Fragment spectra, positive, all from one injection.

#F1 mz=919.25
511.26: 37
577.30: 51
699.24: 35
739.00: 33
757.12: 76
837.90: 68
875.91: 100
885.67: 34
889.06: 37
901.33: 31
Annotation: Best ion formula, uncertain: C42H47O23+. A better scan would help confirm this. tR 1350 s. Collision energy 35.

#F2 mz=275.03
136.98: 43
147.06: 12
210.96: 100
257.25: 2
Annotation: Reads as inorganic or metal-containing ion. tR 1381 s. Collision energy 35.

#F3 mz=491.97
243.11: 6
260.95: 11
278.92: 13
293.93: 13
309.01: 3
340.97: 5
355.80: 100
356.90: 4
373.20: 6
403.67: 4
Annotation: Reads as inorganic or metal-containing ion. tR 1388 s. Collision energy 35.

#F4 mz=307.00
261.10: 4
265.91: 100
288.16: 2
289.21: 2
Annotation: Reads as inorganic or metal-containing ion. tR 1464 s. Collision energy 35.

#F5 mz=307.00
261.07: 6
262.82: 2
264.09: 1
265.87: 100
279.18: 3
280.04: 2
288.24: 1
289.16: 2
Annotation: Reads as inorganic or metal-containing ion. tR 1509 s. Collision energy 35.

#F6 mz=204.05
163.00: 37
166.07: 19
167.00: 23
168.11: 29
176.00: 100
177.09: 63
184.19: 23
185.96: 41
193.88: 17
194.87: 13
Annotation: Best ion formula, uncertain: C8H14NOS2+. This ion alone may not settle the call. tR 1931 s. Collision energy 35.

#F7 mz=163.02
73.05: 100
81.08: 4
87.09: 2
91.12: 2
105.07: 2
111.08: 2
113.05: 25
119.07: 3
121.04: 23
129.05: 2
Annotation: Best ion formula, uncertain: C6H11OS2+. A better scan would help confirm this. tR 1935 s. Collision energy 35.

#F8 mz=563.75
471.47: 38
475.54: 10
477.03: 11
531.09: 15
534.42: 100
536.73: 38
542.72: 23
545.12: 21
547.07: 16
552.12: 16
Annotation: Reads as multiply charged ion. This ion alone may not settle the call. tR 2187 s. Collision energy 35.

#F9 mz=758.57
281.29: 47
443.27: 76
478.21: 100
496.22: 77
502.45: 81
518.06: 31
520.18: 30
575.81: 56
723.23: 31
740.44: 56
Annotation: Best ion formula, uncertain: C42H81NO8P+. tR 2653 s. Collision energy 35.

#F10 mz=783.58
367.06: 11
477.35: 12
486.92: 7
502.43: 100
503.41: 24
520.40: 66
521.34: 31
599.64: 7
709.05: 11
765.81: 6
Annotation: Best ion formula, uncertain: C44H81NO8P+. The selected precursor is its M+1 isotope peak. tR 2784 s. Collision energy 35.

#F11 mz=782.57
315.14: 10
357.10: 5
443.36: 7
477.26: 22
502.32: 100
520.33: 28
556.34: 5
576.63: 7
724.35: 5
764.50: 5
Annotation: Best ion formula, uncertain: C44H81NO8P+. A better scan would help confirm this. tR 2800 s. Collision energy 35.

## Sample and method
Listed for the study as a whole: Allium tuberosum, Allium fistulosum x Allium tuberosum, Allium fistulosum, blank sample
MS platform: LTQ-FT (Thermo Fisher Scientific)
This injection: tissue: leaf; organism: Allium fistulosum x Allium tuberosum; cultivar: Nakamidori
Study: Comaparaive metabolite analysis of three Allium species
